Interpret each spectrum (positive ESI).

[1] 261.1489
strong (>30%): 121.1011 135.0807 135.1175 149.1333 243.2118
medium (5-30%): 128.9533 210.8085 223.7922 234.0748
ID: Tentative composition C16H21O3+. Elutes at 1941 s.
Peak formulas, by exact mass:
  121.1011 C9H13+
  135.0807 C9H11O+
  135.1175 C10H15+
  149.1333 C11H17+

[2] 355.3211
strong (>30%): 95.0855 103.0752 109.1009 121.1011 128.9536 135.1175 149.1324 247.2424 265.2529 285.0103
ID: Ion C22H43O3+, likely [M+H]+ of C22H42O3; structure open. Class: Fatty Acyls. Elutes at 1976 s.
Peak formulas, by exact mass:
  95.0855 C7H11+
  103.0752 C5H11O2+
  109.1009 C8H13+
  121.1011 C9H13+
  135.1175 C10H15+
  149.1324 C11H17+
  265.2529 C18H33O+
Possible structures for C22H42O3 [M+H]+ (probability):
  2-hydroxybutyl (Z)-octadec-9-enoate, CCCCCCCCC=CCCCCCCCC(=O)OCC(O)CC: 0.21
  3-hydroxybutyl (Z)-octadec-9-enoate, CCCCCCCCC=CCCCCCCCC(=O)OCCC(C)O: 0.03
  something else: 0.76

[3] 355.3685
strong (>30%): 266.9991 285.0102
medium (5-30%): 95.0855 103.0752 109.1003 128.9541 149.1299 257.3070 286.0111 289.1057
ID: Reads as siloxane background ion. Elutes at 1806 s.

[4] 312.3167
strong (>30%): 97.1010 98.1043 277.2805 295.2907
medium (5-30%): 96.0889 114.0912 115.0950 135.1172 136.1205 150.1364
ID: Precursor loses NH3 to 295.2907, H2O + NH3 to 277.2805. By mass alone: 97.1010 C7H13+. No confident formula. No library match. Elutes at 1803 s.

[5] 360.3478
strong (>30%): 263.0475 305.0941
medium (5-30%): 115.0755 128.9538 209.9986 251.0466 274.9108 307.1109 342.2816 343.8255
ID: Tentative composition C21H46NO3+. A better scan would help confirm this. Elutes at 1739 s.

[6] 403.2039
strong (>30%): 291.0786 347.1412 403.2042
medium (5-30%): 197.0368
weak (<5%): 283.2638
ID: Tentative composition C23H32O4P+. Elutes at 1902 s.
Peak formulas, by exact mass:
  197.0368 C9H10O3P+
  291.0786 C15H16O4P+
  347.1412 C19H24O4P+
  403.2042 C23H32O4P+ (precursor)
Possible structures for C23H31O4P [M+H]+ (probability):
  Cc1cc2c(c(C(C)(C)C)c1)OP(=O)(O)Oc1c(cc(C)cc1C(C)(C)C)C2: 0.27
  something else: 0.73

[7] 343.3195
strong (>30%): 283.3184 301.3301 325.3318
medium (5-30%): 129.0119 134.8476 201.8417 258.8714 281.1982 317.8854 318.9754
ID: Tentative composition C21H43O3+. A better scan would help confirm this. Elutes at 1765 s.

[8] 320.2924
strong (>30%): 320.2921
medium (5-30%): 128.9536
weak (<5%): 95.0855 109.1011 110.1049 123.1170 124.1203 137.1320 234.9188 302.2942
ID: Tentative composition C19H39NNaO+. Another ion of the same compound would help confirm this. Elutes at 1908 s.

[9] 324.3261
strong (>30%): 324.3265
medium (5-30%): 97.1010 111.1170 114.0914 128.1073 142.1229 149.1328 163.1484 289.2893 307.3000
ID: Ion C21H42NO+, likely [M+H]+ of C21H41NO; structure open. Class: Fatty Acyls. Elutes at 1928 s.
Peak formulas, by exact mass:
  97.1010 C7H13+
  111.1170 C8H15+
  114.0914 C6H12NO+
  128.1073 C7H14NO+
  142.1229 C8H16NO+
  149.1328 C11H17+
  163.1484 C12H19+
  289.2893 C21H37+
  307.3000 C21H39O+
  324.3265 C21H42NO+ (precursor)

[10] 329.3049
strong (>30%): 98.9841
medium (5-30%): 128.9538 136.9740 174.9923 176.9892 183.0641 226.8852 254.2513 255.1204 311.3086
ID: Tentative composition C20H41O3+. A better scan would help confirm this. Elutes at 1916 s.

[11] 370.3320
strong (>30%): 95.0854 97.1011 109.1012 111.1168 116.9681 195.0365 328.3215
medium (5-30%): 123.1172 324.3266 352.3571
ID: Ion C22H44NO3+, likely [M+H]+ of C22H43NO3; structure open. Elutes at 1996 s.
Peak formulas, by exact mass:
  95.0854 C7H11+
  97.1011 C7H13+
  109.1012 C8H13+
  111.1168 C8H15+
  123.1172 C9H15+
  324.3266 C21H42NO+
  328.3215 C20H42NO2+
Possible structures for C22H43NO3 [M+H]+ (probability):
  2-acetamidoicosanoic acid, CCCCCCCCCCCCCCCCCCC(NC(C)=O)C(=O)O: 0.19
  something else: 0.81

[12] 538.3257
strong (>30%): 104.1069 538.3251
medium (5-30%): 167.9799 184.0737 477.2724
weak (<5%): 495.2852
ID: By mass alone: 104.1069 C5H14NO+. Tentative formulas, best first: C29H45N3NaO5+ (score 0.13, explains 87%). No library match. Elutes at 1968 s.

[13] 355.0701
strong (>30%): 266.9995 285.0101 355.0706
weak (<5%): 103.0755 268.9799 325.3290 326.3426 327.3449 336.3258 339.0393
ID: Reads as siloxane background ion. Elutes at 2043 s.

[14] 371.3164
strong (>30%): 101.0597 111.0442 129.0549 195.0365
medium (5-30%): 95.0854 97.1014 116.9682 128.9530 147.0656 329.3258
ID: [M+H]+ of C22H42O4, probably Di(2-ethylhexyl) adipate, CCCCC(CC)COC(=O)CCCCC(=O)OCC(CC)CCCC. Class: Fatty Acyls. Elutes at 1990 s.
Peak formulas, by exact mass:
  95.0854 C7H11+
  97.1014 C7H13+
  101.0597 C5H9O2+
  111.0442 C6H7O2+
  129.0549 C6H9O3+
  147.0656 C6H11O4+
Possible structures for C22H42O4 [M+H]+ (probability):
  Di(2-ethylhexyl) adipate, CCCCC(CC)COC(=O)CCCCC(=O)OCC(CC)CCCC: 0.78
  Dioctyl adipate, CCCCCCCCOC(=O)CCCCC(=O)OCCCCCCCC: 0.05
  something else: 0.17

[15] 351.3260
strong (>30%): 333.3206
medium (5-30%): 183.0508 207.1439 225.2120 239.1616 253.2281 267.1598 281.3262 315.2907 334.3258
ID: Composition C23H43O2+; not identified further. A better scan would help confirm this. Elutes at 2033 s.

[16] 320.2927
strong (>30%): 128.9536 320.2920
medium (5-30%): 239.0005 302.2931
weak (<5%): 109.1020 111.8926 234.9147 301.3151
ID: Tentative composition C19H39NNaO+. Another ion of the same compound would help confirm this. Elutes at 1988 s.

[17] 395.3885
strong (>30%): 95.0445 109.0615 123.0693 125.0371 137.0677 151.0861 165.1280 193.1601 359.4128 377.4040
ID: Composition C26H51O2+; not identified further. A better scan would help confirm this. Some main peaks are unassigned, so the spectrum may be mixed. Elutes at 1776 s.

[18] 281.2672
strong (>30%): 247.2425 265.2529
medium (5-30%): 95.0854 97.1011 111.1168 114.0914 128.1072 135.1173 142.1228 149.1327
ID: No confident formula. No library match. Elutes at 1972 s.

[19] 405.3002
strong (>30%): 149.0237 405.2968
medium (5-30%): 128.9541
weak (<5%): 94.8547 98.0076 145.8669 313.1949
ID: Tentative formulas, best first: C25H41O4+ (score 0.40, explains 48%). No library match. Elutes at 2097 s.

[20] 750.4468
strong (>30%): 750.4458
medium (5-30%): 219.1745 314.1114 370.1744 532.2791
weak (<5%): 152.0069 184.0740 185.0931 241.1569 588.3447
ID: Ion C44H61N3NaO6+, likely [M+Na]+ of C44H61N3O6; structure open. Elutes at 1920 s.
Peak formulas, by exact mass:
  152.0069 C3H3N3NaO3+
  184.0740 C10H11NNaO+
  219.1745 C15H23O+
  241.1569 C15H22NaO+
  314.1114 C14H17N3NaO4+
  370.1744 C18H25N3NaO4+
  532.2791 C29H39N3NaO5+
  750.4458 C44H61N3NaO6+ (precursor)
Possible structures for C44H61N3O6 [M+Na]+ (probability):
  CC(C)(C)c1cc(Cn2c(=O)n(Cc3cc(C(C)(C)C)c(O)c(C(C)(C)C)c3)c(=O)n(Cc3cc(C(C)(C)C)c(O)c(C(C)(C)C)c3)c2=O)ccc1O: 0.24
  CCCCc1cc(O)ccc1Cn1c(=O)n(Cc2cc(CCCC)c(O)c(CCCC)c2)c(=O)n(Cc2cc(CCCC)c(O)c(CCCC)c2)c1=O: 0.03
  something else: 0.73

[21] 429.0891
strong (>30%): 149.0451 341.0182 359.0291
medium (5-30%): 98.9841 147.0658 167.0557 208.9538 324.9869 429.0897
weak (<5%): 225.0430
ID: Reads as siloxane background ion. Elutes at 1734 s.

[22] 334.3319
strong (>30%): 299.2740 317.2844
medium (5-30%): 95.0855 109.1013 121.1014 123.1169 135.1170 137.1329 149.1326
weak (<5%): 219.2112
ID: Tentative composition C19H44NO3+. Another ion of the same compound would help confirm this. Elutes at 1726 s.

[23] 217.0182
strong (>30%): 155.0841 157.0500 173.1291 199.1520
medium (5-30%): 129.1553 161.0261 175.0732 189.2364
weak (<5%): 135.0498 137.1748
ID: By mass alone: 157.0500 C7H9O4+. No confident formula. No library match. Elutes at 2037 s.

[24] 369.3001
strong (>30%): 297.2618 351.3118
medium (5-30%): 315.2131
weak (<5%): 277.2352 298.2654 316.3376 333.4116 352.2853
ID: Tentative composition C22H41O4+. A better scan would help confirm this. Some main peaks are unassigned, so the spectrum may be mixed. Elutes at 1882 s.

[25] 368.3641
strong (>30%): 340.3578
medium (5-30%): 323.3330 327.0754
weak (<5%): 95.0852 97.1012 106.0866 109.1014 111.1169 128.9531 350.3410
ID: Tentative formulas, best first: C22H46N3O+ (score 0.22, explains 54%). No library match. Elutes at 1813 s.

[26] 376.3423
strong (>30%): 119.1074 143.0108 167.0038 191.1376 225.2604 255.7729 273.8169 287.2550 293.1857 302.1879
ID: Tentative composition C21H46NO4+. Elutes at 1858 s.

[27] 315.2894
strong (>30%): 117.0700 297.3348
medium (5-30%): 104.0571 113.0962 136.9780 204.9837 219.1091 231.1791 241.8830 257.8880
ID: Tentative composition C19H39O3+. A better scan would help confirm this. Elutes at 1714 s.

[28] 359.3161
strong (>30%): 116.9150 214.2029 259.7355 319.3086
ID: Tentative composition C21H43O4+. A better scan would help confirm this. Elutes at 1843 s.

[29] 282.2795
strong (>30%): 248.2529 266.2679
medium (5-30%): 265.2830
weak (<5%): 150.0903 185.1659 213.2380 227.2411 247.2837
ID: Tentative composition C18H36NO+. A better scan would help confirm this. Some main peaks are unassigned, so the spectrum may be mixed. Elutes at 1985 s.

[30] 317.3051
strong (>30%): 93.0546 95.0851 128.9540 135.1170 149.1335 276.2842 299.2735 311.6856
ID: Composition C19H41O3+; not identified further. Elutes at 1709 s.
Peak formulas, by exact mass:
  93.0546 C3H9O3+
  95.0851 C7H11+
  135.1170 C10H15+
  149.1335 C11H17+

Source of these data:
Organism: Homo sapiens
Instrument: LTQ Orbitrap Velos
Method: lipidomics, positive mode
Material: Calu-3 2B4 cells
Time: 3 hours
Treatment: icMERS-CoV infection
Data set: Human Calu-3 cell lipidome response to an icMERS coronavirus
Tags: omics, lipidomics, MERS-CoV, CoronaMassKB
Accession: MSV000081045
